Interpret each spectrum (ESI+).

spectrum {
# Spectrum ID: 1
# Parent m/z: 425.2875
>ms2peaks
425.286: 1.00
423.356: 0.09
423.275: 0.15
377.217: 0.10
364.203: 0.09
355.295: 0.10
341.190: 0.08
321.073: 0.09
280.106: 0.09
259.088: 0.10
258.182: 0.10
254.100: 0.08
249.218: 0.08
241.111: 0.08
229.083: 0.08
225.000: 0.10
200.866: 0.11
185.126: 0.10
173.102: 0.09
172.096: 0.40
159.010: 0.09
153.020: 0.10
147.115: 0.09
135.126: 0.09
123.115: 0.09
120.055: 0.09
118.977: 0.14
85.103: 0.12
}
Fragments with one fitting formula: 85.103 C6H13+. Retention time: 10.0 min.

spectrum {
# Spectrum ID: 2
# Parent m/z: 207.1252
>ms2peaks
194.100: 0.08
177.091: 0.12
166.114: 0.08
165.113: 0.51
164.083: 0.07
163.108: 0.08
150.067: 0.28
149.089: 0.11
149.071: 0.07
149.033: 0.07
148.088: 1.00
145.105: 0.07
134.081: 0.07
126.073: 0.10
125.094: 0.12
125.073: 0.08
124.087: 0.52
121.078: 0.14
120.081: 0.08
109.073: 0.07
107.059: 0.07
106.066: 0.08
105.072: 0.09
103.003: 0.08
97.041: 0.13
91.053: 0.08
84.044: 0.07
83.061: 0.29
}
Ion formula probably C10H15N4O+. This scan alone may not settle the call. Confidence 0.64. Retention time: 10.0 min.
Peaks:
  m/z 83.061 C4H7N2+
  m/z 84.044 C4H6NO+
  m/z 91.053 C7H7+
  m/z 97.041 C4H5N2O+
  m/z 105.072 C8H9+
  m/z 106.066 C7H8N+
  m/z 107.059 C6H7N2+
  m/z 120.081 C8H10N+
  m/z 121.078 C7H9N2+
  m/z 124.087 C6H10N3+
  m/z 125.073 C6H9N2O+
  m/z 148.088 C8H10N3+
  m/z 149.071 C8H9N2O+
  m/z 150.067 C7H8N3O+
  m/z 164.083 C8H10N3O+
  m/z 165.113 C8H13N4+

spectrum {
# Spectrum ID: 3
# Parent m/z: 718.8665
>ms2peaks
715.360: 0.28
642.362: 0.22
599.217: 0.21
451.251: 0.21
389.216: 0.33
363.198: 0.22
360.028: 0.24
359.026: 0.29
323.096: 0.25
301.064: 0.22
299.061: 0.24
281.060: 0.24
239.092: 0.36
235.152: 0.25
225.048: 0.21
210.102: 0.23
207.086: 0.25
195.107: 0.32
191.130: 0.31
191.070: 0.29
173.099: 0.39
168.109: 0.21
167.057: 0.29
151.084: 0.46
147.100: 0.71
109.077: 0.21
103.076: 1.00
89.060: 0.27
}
Fragments with one fitting formula: 109.077 C6H9N2+, 89.060 C4H9O2+. Retention time: 10.0 min.

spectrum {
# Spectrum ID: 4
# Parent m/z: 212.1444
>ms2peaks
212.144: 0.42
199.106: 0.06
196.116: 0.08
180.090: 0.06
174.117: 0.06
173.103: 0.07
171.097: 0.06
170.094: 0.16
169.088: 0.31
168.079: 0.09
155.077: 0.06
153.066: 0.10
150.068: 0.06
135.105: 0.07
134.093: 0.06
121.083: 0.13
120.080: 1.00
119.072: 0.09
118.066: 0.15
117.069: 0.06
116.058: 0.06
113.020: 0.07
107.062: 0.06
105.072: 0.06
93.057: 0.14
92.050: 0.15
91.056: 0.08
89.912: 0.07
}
Ion formula probably C15H18N+. Confidence 0.57. Retention time: 10.1 min.
Peaks:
  m/z 92.050 C6H6N+
  m/z 105.072 C8H9+
  m/z 117.069 C9H9+
  m/z 118.066 C8H8N+
  m/z 120.080 C8H10N+
  m/z 212.144 C15H18N+ (precursor)
Structure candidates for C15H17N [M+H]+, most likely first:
  N-phenyl-4-propan-2-ylaniline, CC(C)c1ccc(Nc2ccccc2)cc1, p=0.29
  other, p=0.71

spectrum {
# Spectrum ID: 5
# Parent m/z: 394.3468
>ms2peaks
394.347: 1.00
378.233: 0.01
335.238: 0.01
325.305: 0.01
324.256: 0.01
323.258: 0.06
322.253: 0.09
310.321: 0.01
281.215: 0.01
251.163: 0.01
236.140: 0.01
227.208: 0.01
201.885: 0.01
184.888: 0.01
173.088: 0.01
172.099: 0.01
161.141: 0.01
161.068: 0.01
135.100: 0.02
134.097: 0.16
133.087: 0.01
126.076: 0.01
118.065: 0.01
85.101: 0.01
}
[M+H]+ of C28H43N; best candidate, uncertain: DODPA, CC(C)(C)CC(C)(C)c1ccc(Nc2ccc(C(C)(C)CC(C)(C)C)cc2)cc1. Likely class: Benzene and substituted derivatives. Confidence 0.54. Retention time: 10.1 min.
Peaks:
  m/z 85.101 C6H13+
  m/z 118.065 C8H8N+
  m/z 134.097 C9H12N+
  m/z 322.253 C23H32N+
  m/z 394.347 C28H44N+ (precursor)
Structure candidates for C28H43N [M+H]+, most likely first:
  DODPA, CC(C)(C)CC(C)(C)c1ccc(Nc2ccc(C(C)(C)CC(C)(C)C)cc2)cc1, p=0.54
  CCC(C)CC(C)(C)c1ccc(Nc2ccc(C(C)(C)CC(C)(C)C)cc2)cc1, p=0.07
  other, p=0.39

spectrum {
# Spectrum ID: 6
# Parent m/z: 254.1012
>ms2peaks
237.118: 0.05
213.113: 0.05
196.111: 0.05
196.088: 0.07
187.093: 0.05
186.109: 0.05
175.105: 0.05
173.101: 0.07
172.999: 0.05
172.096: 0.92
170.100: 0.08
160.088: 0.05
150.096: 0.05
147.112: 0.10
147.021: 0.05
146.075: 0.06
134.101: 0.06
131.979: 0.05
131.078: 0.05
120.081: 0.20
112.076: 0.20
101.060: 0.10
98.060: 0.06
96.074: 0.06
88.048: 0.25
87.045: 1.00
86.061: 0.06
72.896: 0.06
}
Formula candidates: C12H16NO5+ 0.63. Assuming C12H16NO5+: fragments: 172.096 C8H14NO3+, 120.081 C8H10N+, 112.076 C6H10NO+, 101.060 C5H9O2+, 98.060 C5H8NO+, 87.045 C4H7O2+, 86.061 C4H8NO+. Retention time: 10.4 min.

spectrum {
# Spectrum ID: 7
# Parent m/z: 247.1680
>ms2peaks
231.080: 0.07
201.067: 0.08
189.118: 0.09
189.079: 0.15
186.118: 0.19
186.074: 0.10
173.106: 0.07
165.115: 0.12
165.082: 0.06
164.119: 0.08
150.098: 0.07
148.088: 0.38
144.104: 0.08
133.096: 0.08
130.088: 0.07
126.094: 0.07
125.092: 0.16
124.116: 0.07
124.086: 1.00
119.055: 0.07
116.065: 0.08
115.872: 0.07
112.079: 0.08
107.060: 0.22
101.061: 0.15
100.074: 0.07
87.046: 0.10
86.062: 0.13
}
Ion formula probably C16H23O2+. Much of the strong signal is not assigned to this ion. Retention time: 10.4 min.

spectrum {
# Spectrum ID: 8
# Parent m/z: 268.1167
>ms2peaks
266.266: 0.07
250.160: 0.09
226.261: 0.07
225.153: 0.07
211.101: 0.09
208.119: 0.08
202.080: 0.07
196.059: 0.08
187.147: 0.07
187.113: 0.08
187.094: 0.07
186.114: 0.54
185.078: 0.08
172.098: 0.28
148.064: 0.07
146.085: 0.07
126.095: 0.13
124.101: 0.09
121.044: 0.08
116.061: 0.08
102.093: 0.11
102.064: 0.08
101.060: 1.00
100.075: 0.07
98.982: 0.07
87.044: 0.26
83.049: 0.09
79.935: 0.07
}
Formula candidates: C13H18NO5+ 0.70. Assuming C13H18NO5+: main product ions: 196.059 C9H10NO4+, 186.114 C9H16NO3+, 172.098 C8H14NO3+, 102.093 C5H12NO+, 101.060 C5H9O2+, 100.075 C5H10NO+, 87.044 C4H7O2+, 83.049 C5H7O+. Retention time: 10.4 min.

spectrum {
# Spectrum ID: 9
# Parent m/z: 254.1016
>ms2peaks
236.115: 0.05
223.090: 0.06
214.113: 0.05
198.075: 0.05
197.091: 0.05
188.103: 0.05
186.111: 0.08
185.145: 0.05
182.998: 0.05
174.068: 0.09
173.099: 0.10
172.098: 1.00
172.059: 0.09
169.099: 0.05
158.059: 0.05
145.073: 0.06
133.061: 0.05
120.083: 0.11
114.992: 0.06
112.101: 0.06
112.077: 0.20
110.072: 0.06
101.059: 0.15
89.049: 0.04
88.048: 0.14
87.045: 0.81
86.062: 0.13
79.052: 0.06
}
Formula candidates: C12H16NO5+ 0.76. If right, neutral C12H15NO5, [M+H]+. Assuming C12H16NO5+: fragment formulas: 198.075 C9H12NO4+, 172.098 C8H14NO3+, 172.059 C7H10NO4+, 158.059 C10H8NO+, 120.083 C8H10N+, 112.077 C6H10NO+, 101.059 C5H9O2+, 87.045 C4H7O2+, 86.062 C4H8NO+. Retention time: 10.9 min.

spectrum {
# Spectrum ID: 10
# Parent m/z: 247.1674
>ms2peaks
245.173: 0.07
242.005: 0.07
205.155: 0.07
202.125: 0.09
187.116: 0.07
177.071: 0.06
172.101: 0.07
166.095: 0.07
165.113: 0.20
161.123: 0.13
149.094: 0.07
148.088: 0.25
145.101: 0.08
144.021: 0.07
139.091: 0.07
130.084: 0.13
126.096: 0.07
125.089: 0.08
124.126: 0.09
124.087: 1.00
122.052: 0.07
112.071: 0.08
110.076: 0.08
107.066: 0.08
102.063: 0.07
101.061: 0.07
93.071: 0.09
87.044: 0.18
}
Ion formula probably C12H19N6+. This scan alone may not settle the call. Confidence 0.70. Retention time: 10.9 min.
Peaks:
  m/z 93.071 C7H9+
  m/z 124.087 C6H10N3+
  m/z 148.088 C8H10N3+
  m/z 165.113 C8H13N4+

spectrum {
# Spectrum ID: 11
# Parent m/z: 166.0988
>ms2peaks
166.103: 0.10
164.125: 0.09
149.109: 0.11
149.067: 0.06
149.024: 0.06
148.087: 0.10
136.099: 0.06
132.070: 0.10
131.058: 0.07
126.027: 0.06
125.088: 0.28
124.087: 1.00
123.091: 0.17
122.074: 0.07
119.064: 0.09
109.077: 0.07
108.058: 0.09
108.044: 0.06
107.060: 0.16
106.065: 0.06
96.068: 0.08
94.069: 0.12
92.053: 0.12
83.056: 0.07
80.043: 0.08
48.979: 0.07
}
Likely formula C8H11N3O ([M+H]+, ion C8H12N3O+). This scan alone may not settle the call. Confidence 0.72. Retention time: 10.9 min.
Peaks:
  m/z 106.065 C7H8N+
  m/z 107.060 C6H7N2+
  m/z 108.044 C6H6NO+
  m/z 109.077 C6H9N2+
  m/z 123.091 C7H11N2+
  m/z 124.087 C6H10N3+
  m/z 148.087 C8H10N3+

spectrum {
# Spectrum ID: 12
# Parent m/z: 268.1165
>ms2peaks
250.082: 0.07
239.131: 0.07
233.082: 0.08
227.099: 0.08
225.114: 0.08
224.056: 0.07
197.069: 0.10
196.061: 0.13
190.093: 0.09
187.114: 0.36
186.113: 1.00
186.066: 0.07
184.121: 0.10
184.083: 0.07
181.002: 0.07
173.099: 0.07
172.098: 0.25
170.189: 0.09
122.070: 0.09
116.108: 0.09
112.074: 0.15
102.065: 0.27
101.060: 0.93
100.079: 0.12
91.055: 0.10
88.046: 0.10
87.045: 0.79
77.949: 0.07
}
Formula candidates: C13H18NO5+ 0.61. Assuming C13H18NO5+: fragments: 233.082 C13H13O4+, 225.114 C12H17O4+, 224.056 C10H10NO5+, 196.061 C9H10NO4+, 186.113 C9H16NO3+, 172.098 C8H14NO3+, 116.108 C6H14NO+, 101.060 C5H9O2+, 91.055 C7H7+, 87.045 C4H7O2+. Retention time: 11.0 min.

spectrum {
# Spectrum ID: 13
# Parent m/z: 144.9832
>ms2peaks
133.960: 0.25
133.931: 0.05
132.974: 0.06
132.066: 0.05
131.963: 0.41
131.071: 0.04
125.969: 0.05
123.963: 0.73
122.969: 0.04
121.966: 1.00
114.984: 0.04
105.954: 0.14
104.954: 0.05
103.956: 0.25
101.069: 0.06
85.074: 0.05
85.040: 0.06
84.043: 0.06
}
Reads as inorganic or metal-containing ion. Confidence 0.80. Retention time: 11.0 min.

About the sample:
Mass spectrometer: maXis
Sample: method: C18 reversed phase, positive mode, LC-MS/MS, maXis Impact; run type: blank
Data set: Swab background analysis of catchall buccal swabs
Tags: Swab background
Repository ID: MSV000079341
